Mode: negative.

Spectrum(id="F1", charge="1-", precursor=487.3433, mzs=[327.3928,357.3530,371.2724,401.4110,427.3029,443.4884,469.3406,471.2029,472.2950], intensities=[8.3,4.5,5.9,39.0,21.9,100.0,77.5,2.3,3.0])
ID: Best ion formula, uncertain: C30H47O5-. Some main peaks are unassigned, so the spectrum may be mixed. Elutes at 5234 s. Collision energy 35.

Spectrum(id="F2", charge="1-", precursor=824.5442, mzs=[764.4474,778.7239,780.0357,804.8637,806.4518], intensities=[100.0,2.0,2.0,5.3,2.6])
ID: Best ion formula, uncertain: C45H79NO10P-. Some main peaks are unassigned, so the spectrum may be mixed. Elutes at 5230 s. Collision energy 35.

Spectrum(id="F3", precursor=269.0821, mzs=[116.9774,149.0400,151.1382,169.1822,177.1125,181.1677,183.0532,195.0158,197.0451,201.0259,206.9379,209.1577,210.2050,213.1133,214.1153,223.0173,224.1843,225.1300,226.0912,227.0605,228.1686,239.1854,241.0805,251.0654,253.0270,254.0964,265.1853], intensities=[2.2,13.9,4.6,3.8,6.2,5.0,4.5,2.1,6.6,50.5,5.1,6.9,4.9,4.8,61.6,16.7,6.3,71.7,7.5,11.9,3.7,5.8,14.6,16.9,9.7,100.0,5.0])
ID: Best ion formula, uncertain: C16H13O4-. A better scan would help confirm this. Some main peaks are unassigned, so the spectrum may be mixed. The spectrum may be mixed. Elutes at 5241 s. Collision energy 35.

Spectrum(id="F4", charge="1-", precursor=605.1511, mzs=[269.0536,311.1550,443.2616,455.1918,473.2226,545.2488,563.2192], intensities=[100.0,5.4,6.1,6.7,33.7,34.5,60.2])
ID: Ion formula C28H29O15-; adduct and structure open. A better scan would help confirm this. Some main peaks are unassigned, so the spectrum may be mixed. Elutes at 5270 s. Collision energy 35.

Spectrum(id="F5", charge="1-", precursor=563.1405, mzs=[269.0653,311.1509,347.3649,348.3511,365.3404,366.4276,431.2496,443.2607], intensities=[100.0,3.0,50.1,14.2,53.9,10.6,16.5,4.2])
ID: Best ion formula, uncertain: C26H27O14-. Some main peaks are unassigned, so the spectrum may be mixed. The spectrum may be mixed. Elutes at 5282 s. Collision energy 35.

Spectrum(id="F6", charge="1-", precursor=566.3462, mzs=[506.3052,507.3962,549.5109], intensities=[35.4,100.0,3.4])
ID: Best ion formula, uncertain: C27H53NO9P-. A better scan would help confirm this. Some main peaks are unassigned, so the spectrum may be mixed. Elutes at 5260 s. Collision energy 35.

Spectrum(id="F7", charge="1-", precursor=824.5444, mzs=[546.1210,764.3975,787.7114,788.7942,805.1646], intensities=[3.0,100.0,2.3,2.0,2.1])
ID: Best ion formula, uncertain: C45H79NO10P-. A better scan would help confirm this. Some main peaks are unassigned, so the spectrum may be mixed. Elutes at 5264 s. Collision energy 35.

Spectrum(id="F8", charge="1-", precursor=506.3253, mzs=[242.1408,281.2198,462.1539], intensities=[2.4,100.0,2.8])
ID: Best ion formula, uncertain: C25H49NO7P-. This ion alone may not settle the call. Elutes at 5265 s. Collision energy 35.

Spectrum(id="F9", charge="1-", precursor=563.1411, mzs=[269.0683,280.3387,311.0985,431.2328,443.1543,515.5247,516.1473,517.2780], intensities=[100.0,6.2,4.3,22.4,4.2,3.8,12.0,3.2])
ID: Best ion formula, uncertain: C26H27O14-. A better scan would help confirm this. The spectrum may be mixed. Elutes at 5250 s. Collision energy 35.

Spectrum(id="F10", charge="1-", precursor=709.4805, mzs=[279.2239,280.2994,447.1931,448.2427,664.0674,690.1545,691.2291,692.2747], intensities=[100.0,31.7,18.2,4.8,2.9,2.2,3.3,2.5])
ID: Likely the lipid PA 37:4 (C40H71O8P, [M-H]-). (p = 0.79). Elutes at 5226 s. Collision energy 35.

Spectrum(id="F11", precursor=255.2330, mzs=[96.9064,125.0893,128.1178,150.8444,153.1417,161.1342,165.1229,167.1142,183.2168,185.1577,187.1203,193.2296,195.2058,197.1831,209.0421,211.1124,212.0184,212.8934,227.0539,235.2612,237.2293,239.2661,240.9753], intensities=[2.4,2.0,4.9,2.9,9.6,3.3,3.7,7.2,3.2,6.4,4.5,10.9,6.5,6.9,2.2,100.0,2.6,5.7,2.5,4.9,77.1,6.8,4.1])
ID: Best ion formula, uncertain: C16H31O2-. Some main peaks are unassigned, so the spectrum may be mixed. Elutes at 5220 s. Collision energy 35.

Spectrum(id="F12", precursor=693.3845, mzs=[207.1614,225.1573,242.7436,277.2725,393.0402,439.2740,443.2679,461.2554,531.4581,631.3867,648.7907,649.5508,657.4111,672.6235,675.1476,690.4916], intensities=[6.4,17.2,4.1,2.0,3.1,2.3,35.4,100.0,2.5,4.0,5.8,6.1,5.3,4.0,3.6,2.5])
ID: Best ion formula, uncertain: C37H57O12-. (p = 0.58). Elutes at 5291 s. Collision energy 35.
Peak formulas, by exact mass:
461.2554 = C26H37O7-
631.3867 = C36H55O9- (CH2O3 lost)

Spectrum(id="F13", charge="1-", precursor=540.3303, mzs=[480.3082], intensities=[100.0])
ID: Best ion formula, uncertain: C25H51NO9P-. A better scan would help confirm this. (p = 0.81). Elutes at 5225 s. Collision energy 35.
Peak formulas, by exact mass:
480.3082 = C23H47NO7P- (C2H4O2 lost)

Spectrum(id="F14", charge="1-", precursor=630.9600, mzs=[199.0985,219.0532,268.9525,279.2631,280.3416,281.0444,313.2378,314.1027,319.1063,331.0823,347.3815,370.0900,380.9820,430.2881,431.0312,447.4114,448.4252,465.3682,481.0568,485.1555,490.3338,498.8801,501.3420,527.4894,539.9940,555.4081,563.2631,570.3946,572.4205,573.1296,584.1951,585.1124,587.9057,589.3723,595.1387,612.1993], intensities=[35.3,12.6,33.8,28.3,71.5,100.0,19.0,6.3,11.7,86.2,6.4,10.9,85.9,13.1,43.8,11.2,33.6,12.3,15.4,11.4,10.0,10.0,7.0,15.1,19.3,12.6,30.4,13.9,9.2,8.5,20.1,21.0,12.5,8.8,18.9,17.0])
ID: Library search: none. Formula candidates: C15H13N4O20P2- 0.55. If right, neutral C15H14N4O20P2, [M-H]-. Under C15H13N4O20P2-: main product ions: 431.0312 C13H11N4O13-, 281.0444 C10H10N4O4P-. Elutes at 5247 s. Collision energy 35.

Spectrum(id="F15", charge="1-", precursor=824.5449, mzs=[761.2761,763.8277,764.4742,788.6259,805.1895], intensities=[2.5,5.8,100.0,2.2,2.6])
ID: Best ion formula, uncertain: C45H79NO10P-. Some main peaks are unassigned, so the spectrum may be mixed. Elutes at 5198 s. Collision energy 35.

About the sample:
Listed for the study as a whole: Petroselinum crispum, blank sample
Acquired on: LTQ-FT (Thermo Fisher Scientific)
Run details: treatment: greenhouse grown; organism: Petroselinum crispum; cultivar: Paramount; tissue: shoot
Dataset: LC-MS analysis of parsley
Accession: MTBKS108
